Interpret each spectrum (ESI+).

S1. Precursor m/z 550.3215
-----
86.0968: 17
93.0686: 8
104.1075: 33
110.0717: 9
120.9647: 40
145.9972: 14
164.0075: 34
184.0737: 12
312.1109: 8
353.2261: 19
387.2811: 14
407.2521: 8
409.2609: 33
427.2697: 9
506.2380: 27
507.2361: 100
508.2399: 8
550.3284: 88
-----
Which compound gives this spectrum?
By mass alone: 104.1075 C5H14NO+, 86.0968 C5H12N+. Often a marker: 104.1075 (choline); isomers are possible. No confident formula. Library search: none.

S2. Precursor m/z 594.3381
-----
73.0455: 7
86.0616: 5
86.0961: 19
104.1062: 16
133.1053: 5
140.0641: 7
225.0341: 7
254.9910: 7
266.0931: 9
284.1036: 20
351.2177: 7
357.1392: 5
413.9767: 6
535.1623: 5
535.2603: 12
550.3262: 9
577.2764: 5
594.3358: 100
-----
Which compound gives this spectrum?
By mass alone: 104.1062 C5H14NO+, 86.0961 C5H12N+. Often a marker: 104.1062 (choline); isomers are possible. No confident formula. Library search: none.

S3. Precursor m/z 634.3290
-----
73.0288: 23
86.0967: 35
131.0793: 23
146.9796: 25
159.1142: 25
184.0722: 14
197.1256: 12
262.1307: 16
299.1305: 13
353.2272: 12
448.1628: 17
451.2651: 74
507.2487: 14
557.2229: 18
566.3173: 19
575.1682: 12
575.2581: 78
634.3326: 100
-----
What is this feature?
By mass alone: 86.0967 C5H12N+, 73.0288 C3H5O2+. No confident formula. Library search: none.

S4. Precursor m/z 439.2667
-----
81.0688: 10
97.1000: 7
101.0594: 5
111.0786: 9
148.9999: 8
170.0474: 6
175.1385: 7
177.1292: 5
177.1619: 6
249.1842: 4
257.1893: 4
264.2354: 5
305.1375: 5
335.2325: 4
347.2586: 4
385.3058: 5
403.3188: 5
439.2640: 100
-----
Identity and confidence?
By mass alone: 97.1000 C7H13+. No confident formula. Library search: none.

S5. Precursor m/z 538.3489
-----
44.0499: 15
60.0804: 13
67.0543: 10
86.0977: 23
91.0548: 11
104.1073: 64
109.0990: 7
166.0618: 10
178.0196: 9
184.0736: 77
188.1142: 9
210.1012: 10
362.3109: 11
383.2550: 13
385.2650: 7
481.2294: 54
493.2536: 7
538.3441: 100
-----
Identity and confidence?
By mass alone: 104.1073 C5H14NO+, 91.0548 C7H7+, 67.0543 C5H7+, 60.0804 C3H10N+, 44.0499 C2H6N+. Often a marker: 104.1073 (choline); isomers are possible. No confident formula. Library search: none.

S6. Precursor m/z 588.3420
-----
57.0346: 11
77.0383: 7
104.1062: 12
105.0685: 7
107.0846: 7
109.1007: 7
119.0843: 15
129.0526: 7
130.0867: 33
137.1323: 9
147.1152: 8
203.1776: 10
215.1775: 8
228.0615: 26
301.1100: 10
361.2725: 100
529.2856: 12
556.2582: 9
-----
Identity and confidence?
By mass alone: 137.1323 C10H17+, 130.0867 C6H12NO2+, 109.1007 C8H13+, 104.1062 C5H14NO+, 77.0383 C6H5+, 57.0346 C3H5O+. No confident formula. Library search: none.

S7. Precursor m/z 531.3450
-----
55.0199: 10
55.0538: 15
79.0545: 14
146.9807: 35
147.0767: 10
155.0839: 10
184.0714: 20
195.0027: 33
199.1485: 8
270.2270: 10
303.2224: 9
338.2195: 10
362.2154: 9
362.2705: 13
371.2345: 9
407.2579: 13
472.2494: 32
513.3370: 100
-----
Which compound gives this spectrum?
By mass alone: 79.0545 C6H7+, 55.0538 C4H7+. No confident formula. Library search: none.

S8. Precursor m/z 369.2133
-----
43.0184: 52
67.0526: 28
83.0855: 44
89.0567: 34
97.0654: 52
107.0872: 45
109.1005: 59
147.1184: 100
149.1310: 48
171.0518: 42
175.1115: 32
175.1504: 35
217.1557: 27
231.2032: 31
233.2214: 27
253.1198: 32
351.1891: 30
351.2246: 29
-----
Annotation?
By mass alone: 109.1005 C8H13+, 97.0654 C6H9O+, 83.0855 C6H11+, 43.0184 C2H3O+. No confident formula. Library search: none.

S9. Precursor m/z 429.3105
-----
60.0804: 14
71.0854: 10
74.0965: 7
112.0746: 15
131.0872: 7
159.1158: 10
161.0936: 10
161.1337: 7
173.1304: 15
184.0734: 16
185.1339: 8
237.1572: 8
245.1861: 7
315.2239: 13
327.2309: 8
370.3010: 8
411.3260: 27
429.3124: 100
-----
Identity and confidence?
By mass alone: 74.0965 C4H12N+, 71.0854 C5H11+, 60.0804 C3H10N+. No confident formula. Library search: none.

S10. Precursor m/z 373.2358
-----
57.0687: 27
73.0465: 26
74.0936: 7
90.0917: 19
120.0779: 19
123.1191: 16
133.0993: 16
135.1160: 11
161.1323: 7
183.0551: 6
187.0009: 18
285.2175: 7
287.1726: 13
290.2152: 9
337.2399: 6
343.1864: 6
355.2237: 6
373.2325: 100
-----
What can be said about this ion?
Mass differences fit H2O to 355.2237. By mass alone: 161.1323 C12H17+, 90.0917 C4H12NO+, 57.0687 C4H9+. No confident formula. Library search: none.

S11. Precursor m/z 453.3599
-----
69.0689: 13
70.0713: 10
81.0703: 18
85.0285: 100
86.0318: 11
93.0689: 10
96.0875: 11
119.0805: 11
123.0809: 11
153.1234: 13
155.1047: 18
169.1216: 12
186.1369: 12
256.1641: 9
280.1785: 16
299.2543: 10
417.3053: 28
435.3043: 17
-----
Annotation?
By mass alone: 123.0809 C8H11O+, 119.0805 C4H11N2O2+, 85.0285 C4H5O2+, 81.0703 C6H9+, 69.0689 C5H9+. No confident formula. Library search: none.

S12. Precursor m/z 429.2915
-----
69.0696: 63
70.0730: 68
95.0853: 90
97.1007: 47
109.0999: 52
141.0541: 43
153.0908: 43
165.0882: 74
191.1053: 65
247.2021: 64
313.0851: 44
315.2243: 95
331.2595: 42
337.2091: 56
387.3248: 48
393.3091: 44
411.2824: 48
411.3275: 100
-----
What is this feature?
Mass differences fit H2O to 411.2824. By mass alone: 97.1007 C7H13+, 95.0853 C7H11+, 69.0696 C5H9+. No confident formula. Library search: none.

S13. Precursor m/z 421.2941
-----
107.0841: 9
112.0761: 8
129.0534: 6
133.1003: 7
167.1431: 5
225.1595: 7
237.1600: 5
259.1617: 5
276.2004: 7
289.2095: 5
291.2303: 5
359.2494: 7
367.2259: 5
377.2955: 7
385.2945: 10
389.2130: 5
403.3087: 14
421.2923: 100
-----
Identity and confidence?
By mass alone: 112.0761 C6H10NO+. No confident formula. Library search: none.

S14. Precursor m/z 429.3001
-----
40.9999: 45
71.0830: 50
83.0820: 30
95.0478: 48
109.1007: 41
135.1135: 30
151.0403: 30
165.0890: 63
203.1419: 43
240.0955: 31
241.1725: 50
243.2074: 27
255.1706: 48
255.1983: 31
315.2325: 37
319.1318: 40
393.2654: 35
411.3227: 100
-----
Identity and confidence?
By mass alone: 109.1007 C8H13+. No confident formula. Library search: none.

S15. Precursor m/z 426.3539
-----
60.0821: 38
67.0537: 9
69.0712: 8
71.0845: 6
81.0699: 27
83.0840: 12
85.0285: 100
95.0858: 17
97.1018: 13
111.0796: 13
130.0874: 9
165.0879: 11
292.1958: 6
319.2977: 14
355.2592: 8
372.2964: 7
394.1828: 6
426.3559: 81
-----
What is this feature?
By mass alone: 97.1018 C7H13+, 95.0858 C7H11+, 85.0285 C4H5O2+, 81.0699 C6H9+, 71.0845 C5H11+, 67.0537 C5H7+. Often a marker: 85.0285 (the acylcarnitine marker); isomers are possible. No confident formula. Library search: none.

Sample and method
Source: Homo sapiens
Mass spectrometer: 6545 Q-TOF LC/MS
Data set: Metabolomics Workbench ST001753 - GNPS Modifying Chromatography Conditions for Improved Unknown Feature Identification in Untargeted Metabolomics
Tags: GNPS
